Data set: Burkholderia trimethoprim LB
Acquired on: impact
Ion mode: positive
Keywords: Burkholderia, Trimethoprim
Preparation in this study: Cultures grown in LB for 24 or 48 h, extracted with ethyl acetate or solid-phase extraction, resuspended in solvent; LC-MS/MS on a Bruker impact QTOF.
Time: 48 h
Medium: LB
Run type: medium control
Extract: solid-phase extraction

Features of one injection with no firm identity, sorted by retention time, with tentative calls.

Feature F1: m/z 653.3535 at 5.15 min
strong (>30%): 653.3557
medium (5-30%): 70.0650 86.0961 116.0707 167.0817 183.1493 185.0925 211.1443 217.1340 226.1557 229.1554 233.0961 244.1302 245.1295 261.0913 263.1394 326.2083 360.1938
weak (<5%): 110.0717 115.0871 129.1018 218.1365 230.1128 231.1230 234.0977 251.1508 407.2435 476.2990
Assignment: Low-mass fragments fit 116.0707 C5H10NO2+, 115.0871 C5H11N2O+, 86.0961 C5H12N+, 70.0650 C4H8N+. Commonly read as 86.0961 (leucine or isoleucine immonium), 70.0650 (proline immonium), though other structures fit. No confident formula. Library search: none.

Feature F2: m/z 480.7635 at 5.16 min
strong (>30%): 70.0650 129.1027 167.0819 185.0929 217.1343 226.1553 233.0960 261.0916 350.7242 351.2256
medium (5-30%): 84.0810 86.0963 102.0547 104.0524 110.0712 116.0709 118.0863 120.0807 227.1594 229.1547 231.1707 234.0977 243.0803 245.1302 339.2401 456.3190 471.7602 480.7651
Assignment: Low-mass fragments fit 129.1027 C6H13N2O+, 118.0863 C5H12NO2+, 116.0709 C5H10NO2+, 110.0712 C5H8N3+, 102.0547 C4H8NO2+, 86.0963 C5H12N+, 84.0810 C5H10N+, 70.0650 C4H8N+. Commonly read as 110.0712 (histidine immonium), 86.0963 (leucine or isoleucine immonium), 70.0650 (proline immonium), though other structures fit. No confident formula. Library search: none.

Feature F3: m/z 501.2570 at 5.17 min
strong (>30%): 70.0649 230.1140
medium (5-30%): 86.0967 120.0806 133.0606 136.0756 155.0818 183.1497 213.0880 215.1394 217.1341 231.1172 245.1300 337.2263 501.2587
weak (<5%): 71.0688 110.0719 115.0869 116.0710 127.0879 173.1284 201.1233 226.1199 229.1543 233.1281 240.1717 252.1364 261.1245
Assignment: Low-mass fragments fit 136.0756 C8H10NO+, 86.0967 C5H12N+, 70.0649 C4H8N+. Commonly read as 70.0649 (proline immonium), though other structures fit. No confident formula. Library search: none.
